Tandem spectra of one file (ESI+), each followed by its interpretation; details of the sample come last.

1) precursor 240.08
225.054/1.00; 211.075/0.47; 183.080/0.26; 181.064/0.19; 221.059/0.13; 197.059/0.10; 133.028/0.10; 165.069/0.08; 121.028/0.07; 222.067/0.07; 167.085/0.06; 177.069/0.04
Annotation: Reads as calcium adduct ion (CaC9H16N2O3+).

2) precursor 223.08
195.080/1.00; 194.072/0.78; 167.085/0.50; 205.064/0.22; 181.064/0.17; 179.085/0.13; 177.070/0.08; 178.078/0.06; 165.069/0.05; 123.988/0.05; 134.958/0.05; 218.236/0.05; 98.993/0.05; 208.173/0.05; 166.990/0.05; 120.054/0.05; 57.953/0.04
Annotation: Reads as calcium adduct ion (CaC14H15+).

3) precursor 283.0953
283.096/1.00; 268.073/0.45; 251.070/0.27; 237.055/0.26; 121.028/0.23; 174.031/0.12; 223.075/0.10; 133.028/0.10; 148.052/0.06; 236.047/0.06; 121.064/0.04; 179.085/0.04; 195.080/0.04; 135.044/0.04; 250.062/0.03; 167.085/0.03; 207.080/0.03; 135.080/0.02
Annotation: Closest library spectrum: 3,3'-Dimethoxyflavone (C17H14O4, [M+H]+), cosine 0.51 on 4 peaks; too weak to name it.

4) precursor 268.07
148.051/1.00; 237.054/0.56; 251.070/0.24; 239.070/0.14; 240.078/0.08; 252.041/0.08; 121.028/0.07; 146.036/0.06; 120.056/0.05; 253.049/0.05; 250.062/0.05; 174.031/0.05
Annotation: No confident match or formula.

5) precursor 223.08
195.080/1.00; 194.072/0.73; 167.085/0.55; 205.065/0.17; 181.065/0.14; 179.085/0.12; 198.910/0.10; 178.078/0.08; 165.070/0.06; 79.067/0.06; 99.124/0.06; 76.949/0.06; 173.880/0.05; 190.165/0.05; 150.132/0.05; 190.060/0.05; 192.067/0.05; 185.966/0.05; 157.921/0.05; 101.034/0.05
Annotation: Reads as calcium adduct ion (CaC14H15+).

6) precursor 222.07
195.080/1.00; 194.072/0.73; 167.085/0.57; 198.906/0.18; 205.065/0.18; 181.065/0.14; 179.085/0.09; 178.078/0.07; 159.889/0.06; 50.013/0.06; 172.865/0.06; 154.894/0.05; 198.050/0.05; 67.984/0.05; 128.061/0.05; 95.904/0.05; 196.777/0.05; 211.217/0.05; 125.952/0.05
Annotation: Reads as calcium adduct ion (CaC14H14+).

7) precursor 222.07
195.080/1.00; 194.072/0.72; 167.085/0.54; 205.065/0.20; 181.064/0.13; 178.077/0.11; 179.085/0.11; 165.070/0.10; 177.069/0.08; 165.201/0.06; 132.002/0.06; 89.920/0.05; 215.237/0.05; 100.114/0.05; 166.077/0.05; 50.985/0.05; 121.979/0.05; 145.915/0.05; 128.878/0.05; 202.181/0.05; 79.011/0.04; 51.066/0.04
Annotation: Reads as calcium adduct ion (CaC14H14+).

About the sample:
MS platform: LTQ Orbitrap
Study design: Reference polyphenol standards (flavonoids) were analysed by direct infusion nanoESI with multi-stage MSn fragmentation to build spectral trees. The aim is compound differentiation and annotation, not a biological comparison.
Extract: 75% methanol with 0.1% formic acid
Material: polyphenol standard compound
Run type: standard
Title: MSn study of polyphenol standards
